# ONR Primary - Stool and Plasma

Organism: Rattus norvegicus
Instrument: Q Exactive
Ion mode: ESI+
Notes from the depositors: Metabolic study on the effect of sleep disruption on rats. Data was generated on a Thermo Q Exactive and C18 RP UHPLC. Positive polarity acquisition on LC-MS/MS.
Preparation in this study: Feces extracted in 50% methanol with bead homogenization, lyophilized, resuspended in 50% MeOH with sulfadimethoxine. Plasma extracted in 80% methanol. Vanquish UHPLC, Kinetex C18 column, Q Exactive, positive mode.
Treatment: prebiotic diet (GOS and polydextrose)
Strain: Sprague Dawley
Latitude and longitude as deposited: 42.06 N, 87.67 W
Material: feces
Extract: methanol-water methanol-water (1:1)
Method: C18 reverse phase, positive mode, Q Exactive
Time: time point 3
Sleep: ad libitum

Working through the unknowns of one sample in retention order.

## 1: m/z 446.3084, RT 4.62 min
{75.0270 = 100% C3H7S+; 92.0534 = 31% C3H10NS+; 428.2981 = 22% C27H42NOS+; 446.3101 = 19% C27H44NO2S+ (precursor); 337.2511 = 15%; 159.1170 = 15% C12H15+; 95.0862 = 12% C7H11+; 107.0858 = 11% C8H11+; 81.0704 = 10% C6H9+; 174.0942 = 10% C8H16NOS+; 319.2428 = 9% C24H31+; 147.1171 = 9% C11H15+; 109.1018 = 9% C8H13+; 199.1485 = 8% C15H19+; 213.1642 = 8% C16H21+; 161.1327 = 8% C12H17+; 145.1015 = 7% C11H13+; 121.1015 = 7% C9H13+; 187.1480 = 7% C14H19+; 157.1014 = 7% C12H13+; 211.1489 = 7% C16H19+; 133.1014 = 7% C10H13+}
Result: Ion formula probably C27H44NO2S+. Estimated probability 0.72.
Structure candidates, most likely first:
CSCCNC(=O)CCC(C)C1CCC2C3C(O)C(O)C4CC(O)CCC4(C)C3CCC12C as [M+H-2H2O]+, p=0.17
CSCCNC(=O)CCC(C)C1CCC2C3C(O)CC4CC(=O)CCC4(C)C3CCC12C as [M+H-H2O]+ (in silico), p=0.06
other, p=0.77

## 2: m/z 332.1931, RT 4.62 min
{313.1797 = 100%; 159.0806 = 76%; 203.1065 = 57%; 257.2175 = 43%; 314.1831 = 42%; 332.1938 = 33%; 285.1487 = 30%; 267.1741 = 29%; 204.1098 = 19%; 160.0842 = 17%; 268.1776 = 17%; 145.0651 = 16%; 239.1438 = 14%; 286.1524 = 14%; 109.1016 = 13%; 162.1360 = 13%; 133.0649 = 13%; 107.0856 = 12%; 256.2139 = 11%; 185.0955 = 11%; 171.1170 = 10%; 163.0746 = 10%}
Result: Tentatively 15-Hydroxy-7-oxodehydroabietic acid, CC(C)(O)c1ccc2c(c1)C(=O)CC1C(C)(C(=O)O)CCCC21C or a related isomer (C20H26O4, [M+H]+). Likely class: Prenol lipids. The selected precursor is its M+1 isotope peak. Estimated probability 0.65.

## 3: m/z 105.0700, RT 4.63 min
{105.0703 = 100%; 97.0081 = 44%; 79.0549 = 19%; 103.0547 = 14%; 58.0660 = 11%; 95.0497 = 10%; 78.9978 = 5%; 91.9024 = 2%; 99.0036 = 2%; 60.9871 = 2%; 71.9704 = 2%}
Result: Composition C8H9+; not identified further.

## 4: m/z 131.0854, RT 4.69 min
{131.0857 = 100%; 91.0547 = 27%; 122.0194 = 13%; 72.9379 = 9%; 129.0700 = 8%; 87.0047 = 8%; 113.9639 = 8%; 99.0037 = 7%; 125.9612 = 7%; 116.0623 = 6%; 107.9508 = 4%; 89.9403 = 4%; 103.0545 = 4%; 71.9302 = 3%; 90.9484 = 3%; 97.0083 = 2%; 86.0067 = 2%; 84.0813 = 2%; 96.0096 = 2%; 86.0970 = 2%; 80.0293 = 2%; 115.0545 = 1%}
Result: Composition C10H11+; not identified further. This scan alone may not settle the call.

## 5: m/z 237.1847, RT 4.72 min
{95.0861 = 100% C7H11+; 109.1016 = 76% C8H13+; 224.1249 = 52%; 237.1852 = 52% C15H25O2+ (precursor); 121.1014 = 44% C9H13+; 123.1171 = 31% C9H15+; 81.0705 = 31% C6H9+; 177.1636 = 23% C13H21+; 215.1193 = 18%; 206.1141 = 18%; 107.0859 = 16% C8H11+; 137.1327 = 14% C10H17+; 219.1750 = 13% C15H23O+; 159.1169 = 13% C12H15+; 83.0861 = 11% C6H11+; 67.0550 = 11% C5H7+; 93.0705 = 9% C7H9+; 135.1168 = 9% C10H15+; 57.0706 = 8% C4H9+; 201.1654 = 7%; 203.1016 = 7%; 149.1329 = 6% C11H17+}
Result: Likely formula C15H24O2 ([M+H]+, ion C15H25O2+). Estimated probability 0.73.
Structure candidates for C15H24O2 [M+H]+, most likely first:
farnesoic acid, CC(C)=CCCC(C)=CCCC(C)=CC(=O)O, p=0.10
CC1=C(CC2CC(=O)OC2C)C(C)(C)CCC1, p=0.03
3,5,6,10-tetramethylundeca-2,4,9-trienoic acid, CC(C)=CCCC(C)C(C)=CC(C)=CC(=O)O, p=0.03
other, p=0.84

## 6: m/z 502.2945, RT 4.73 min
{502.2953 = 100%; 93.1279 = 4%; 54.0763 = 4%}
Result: Ion formula probably C27H45NNaO4S+. This ion alone may not settle the call.

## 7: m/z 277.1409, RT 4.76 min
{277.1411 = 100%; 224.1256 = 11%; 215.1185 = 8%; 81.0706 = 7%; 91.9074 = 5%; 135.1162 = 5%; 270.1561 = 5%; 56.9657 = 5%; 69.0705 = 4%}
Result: Ion formula probably C14H22NaO4+. This scan alone may not settle the call.

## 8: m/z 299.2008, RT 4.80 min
{299.2004 = 100% C20H27O2+ (precursor); 147.1170 = 47% C11H15+; 271.2053 = 17% C19H27O+; 95.0861 = 11% C7H11+; 243.1751 = 11% C17H23O+; 135.1168 = 10% C10H15+; 110.0714 = 9%; 119.0859 = 9% C9H11+; 145.1016 = 9% C11H13+; 123.0804 = 9% C8H11O+; 281.2250 = 8%; 252.2698 = 7%; 157.1015 = 7% C12H13+; 161.1324 = 7% C12H17+; 185.1341 = 7%; 142.1564 = 7%; 81.0704 = 6% C6H9+; 240.9020 = 6%; 91.0541 = 6% C7H7+; 104.1066 = 6%; 133.1016 = 6% C10H13+; 105.0442 = 5%}
Result: Ion formula probably C20H27O2+. Estimated probability 0.81.

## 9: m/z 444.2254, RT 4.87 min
{444.2258 = 100% C25H31N3NaO3+ (precursor); 202.0839 = 75% C10H13NNaO2+; 315.1678 = 37% C16H24N2NaO3+; 148.0732 = 25% C7H11NNaO+; 327.1672 = 19%; 130.0651 = 15% C9H8N+; 95.0860 = 5% C7H11+; 319.1417 = 5% C18H20N2NaO2+; 109.1016 = 4% C8H13+; 190.0844 = 4% C9H13NNaO2+; 427.2413 = 4%; 409.2755 = 3%; 119.0858 = 3% C9H11+; 203.0874 = 3%; 121.1016 = 3% C9H13+; 75.0270 = 3%; 135.1178 = 3%; 93.0703 = 3%; 81.0704 = 3%; 91.9051 = 3%; 199.1479 = 2%; 346.2798 = 2%}
Result: Ion formula probably C25H31N3NaO3+. Estimated probability 0.89.

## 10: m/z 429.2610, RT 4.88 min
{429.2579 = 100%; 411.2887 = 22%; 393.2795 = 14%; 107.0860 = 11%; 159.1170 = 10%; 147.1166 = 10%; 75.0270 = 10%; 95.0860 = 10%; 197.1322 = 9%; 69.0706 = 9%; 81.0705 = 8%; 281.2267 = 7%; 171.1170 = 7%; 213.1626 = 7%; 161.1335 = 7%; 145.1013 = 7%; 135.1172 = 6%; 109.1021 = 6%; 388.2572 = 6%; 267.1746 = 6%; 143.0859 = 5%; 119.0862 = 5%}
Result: Small ions: 171.1170 C13H15+, 159.1170 C12H15+, 145.1013 C11H13+, 143.0859 C11H11+, 135.1172 C10H15+, 119.0862 C9H11+, 107.0860 C8H11+, 95.0860 C7H11+, 81.0705 C6H9+.

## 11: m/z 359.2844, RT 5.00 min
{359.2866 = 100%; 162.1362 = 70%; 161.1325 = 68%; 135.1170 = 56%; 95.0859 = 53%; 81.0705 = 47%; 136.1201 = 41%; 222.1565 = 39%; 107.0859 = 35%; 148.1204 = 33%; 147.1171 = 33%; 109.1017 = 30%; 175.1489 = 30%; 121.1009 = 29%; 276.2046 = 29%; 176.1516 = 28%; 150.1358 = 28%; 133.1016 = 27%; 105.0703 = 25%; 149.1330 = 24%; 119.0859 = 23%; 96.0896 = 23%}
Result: Small ions: 149.1330 C11H17+, 147.1171 C11H15+, 135.1170 C10H15+, 133.1016 C10H13+, 121.1009 C9H13+, 119.0859 C9H11+, 109.1017 C8H13+, 107.0859 C8H11+, 105.0703 C8H9+, 95.0859 C7H11+, 81.0705 C6H9+.

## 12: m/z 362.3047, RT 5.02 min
{362.3057 = 100% C23H40NO2+ (precursor); 91.0548 = 48% C7H7+; 270.2429 = 24% C16H32NO2+; 58.0660 = 16% C3H8N+; 147.1162 = 2% C11H15+; 192.7732 = 2%; 338.7668 = 2%; 254.9597 = 2%; 76.9916 = 2%}
Result: [M]+ of C23H40NO2; probably C[N+](C)(CCCCCCCCCCCCCC(=O)O)Cc1ccccc1 or a near isomer. Likely class: Benzene and substituted derivatives. Estimated probability 0.76.
Structure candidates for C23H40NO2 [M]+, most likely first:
C[N+](C)(CCCCCCCCCCCCCC(=O)O)Cc1ccccc1, p=0.76
other, p=0.24

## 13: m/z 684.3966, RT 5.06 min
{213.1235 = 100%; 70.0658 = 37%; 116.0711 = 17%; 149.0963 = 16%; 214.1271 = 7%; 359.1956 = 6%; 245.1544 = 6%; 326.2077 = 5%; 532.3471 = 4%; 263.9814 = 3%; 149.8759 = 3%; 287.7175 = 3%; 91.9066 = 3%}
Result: Small ions: 149.0963 C10H13O+, 116.0711 C5H10NO2+.

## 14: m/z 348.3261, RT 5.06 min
{348.3263 = 100% C23H42NO+ (precursor); 91.0548 = 45% C7H7+; 256.2635 = 19% C16H34NO+; 58.0659 = 18% C3H8N+; 119.0855 = 9% C9H11+; 147.9329 = 7%; 80.0282 = 7%; 114.1295 = 6%; 182.2105 = 6%; 64.8872 = 6%; 74.0234 = 6%; 76.0082 = 6%; 70.0460 = 5%}
Result: Composition C23H42NO+; not identified further. Likely class: Benzene and substituted derivatives. This scan alone may not settle the call. Estimated probability 0.97.

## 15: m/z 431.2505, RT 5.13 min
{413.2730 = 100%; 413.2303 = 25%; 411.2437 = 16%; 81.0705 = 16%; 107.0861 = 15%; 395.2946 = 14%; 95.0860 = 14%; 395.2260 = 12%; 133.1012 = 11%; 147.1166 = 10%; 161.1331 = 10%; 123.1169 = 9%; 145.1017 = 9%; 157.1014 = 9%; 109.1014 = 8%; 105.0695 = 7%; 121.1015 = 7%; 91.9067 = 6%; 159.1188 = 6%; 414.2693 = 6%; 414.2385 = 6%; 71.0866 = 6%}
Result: Small ions: 161.1331 C12H17+, 157.1014 C12H13+, 147.1166 C11H15+, 145.1017 C11H13+, 133.1012 C10H13+, 123.1169 C9H15+, 121.1015 C9H13+, 109.1014 C8H13+, 107.0861 C8H11+, 95.0860 C7H11+, 81.0705 C6H9+.

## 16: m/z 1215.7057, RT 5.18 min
{315.1678 = 100%; 202.0840 = 81%; 327.1672 = 25% C14H23N4O5+; 148.0734 = 20% C7H11NNaO+; 619.3491 = 13%; 316.1718 = 10%; 752.4556 = 5%; 1008.3751 = 5%; 155.9656 = 5%; 149.0782 = 4%}
Result: Ion formula probably C66H96N8NaO12+. Likely class: Tetrapyrroles and derivatives. Estimated probability 0.88.
Structure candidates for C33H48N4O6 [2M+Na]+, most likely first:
Stercobilinogen, CCC1C(=O)NC(Cc2[nH]c(Cc3[nH]c(CC4NC(=O)C(C)C4CC)c(C)c3CCC(=O)O)c(CCC(=O)O)c2C)C1C, p=0.30
other, p=0.70

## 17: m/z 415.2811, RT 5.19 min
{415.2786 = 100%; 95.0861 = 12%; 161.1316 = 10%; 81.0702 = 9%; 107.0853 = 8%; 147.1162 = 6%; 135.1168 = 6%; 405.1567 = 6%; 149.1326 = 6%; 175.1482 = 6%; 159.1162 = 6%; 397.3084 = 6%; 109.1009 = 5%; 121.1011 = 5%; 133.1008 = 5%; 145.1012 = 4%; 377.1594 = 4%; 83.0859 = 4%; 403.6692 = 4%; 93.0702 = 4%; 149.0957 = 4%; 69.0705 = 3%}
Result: Small ions: 149.1326 C11H17+, 145.1012 C11H13+, 135.1168 C10H15+, 121.1011 C9H13+, 107.0853 C8H11+, 95.0861 C7H11+, 93.0702 C7H9+, 83.0859 C6H11+, 81.0702 C6H9+, 69.0705 C5H9+.

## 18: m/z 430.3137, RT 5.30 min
{75.0270 = 100% C3H7S+; 430.3138 = 43% C27H44NOS+ (precursor); 92.0534 = 34% C3H10NS+; 81.0705 = 17% C6H9+; 339.2679 = 15%; 161.1322 = 14% C12H17+; 201.1637 = 11% C15H21+; 321.2577 = 10% C24H33+; 215.1794 = 10% C16H23+; 175.1480 = 9% C13H19+; 95.0860 = 9% C7H11+; 147.1172 = 9% C11H15+; 135.1168 = 9% C10H15+; 107.0860 = 8% C8H11+; 93.0704 = 8% C7H9+; 133.1013 = 8% C10H13+; 145.1016 = 8% C11H13+; 174.0950 = 8% C8H16NOS+; 119.0859 = 8% C9H11+; 159.1169 = 7% C12H15+; 121.1016 = 7% C9H13+; 382.3100 = 7%}
Result: Likely formula C27H47NO3S ([M+H-2H2O]+, ion C27H44NOS+). Estimated probability 0.80.
Structure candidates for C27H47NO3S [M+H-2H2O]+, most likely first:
CSCCNC(=O)CCC(C)C1CCC2C3C(O)CC4CC(O)CCC4(C)C3CCC12C, p=0.24
CSCCNC(=O)CCC(C)C1CCC2C3CC(O)C4CC(O)CCC4(C)C3CCC12C (in silico), p=0.11
CSCCNC(=O)CCC(C)C1CCC2C3CCC4CC(O)CCC4(C)C3CC(O)C12C, p=0.04
other, p=0.61

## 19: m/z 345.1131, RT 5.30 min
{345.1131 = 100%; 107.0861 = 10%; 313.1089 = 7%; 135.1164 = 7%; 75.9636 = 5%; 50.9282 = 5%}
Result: Ion formula probably C16H23Cl2N2O2+. This scan alone may not settle the call.

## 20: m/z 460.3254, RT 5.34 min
{424.3060 = 100% C24H42NO5+; 442.3194 = 53%; 394.2946 = 36%; 406.2957 = 32% C24H40NO4+; 274.2536 = 22%; 262.2526 = 21% C18H32N+; 75.0271 = 19%; 209.1328 = 17% C16H17+; 80.0502 = 17% C5H6N+; 95.0860 = 16% C7H11+; 425.3089 = 14%; 67.0552 = 13% C5H7+; 280.2612 = 12%; 109.1016 = 12% C8H13+; 304.2624 = 11%; 93.0706 = 11% C7H9+; 107.0867 = 11% C8H11+; 119.0859 = 10% C9H11+; 162.0760 = 10% C6H12NO4+; 395.3014 = 9% C20H43O7+; 69.0345 = 9% C4H5O+; 69.0706 = 9% C5H9+}
Result: Ion formula probably C24H46NO7+. This scan alone may not settle the call. Estimated probability 0.88.

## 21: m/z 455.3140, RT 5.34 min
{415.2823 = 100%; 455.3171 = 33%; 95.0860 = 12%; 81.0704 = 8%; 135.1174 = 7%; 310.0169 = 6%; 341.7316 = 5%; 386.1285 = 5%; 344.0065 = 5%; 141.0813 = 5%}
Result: Ion formula probably C29H43O4+. This scan alone may not settle the call.

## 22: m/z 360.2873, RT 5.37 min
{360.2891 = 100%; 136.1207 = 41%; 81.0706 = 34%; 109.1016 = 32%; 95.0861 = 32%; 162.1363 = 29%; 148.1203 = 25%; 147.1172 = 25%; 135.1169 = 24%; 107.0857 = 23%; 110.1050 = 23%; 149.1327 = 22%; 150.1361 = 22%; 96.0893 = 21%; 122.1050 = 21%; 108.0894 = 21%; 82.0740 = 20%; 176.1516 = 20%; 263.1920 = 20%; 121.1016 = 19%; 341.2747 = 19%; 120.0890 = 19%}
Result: Small ions: 149.1327 C11H17+, 147.1172 C11H15+, 135.1169 C10H15+, 121.1016 C9H13+, 109.1016 C8H13+, 107.0857 C8H11+, 95.0861 C7H11+, 81.0706 C6H9+.
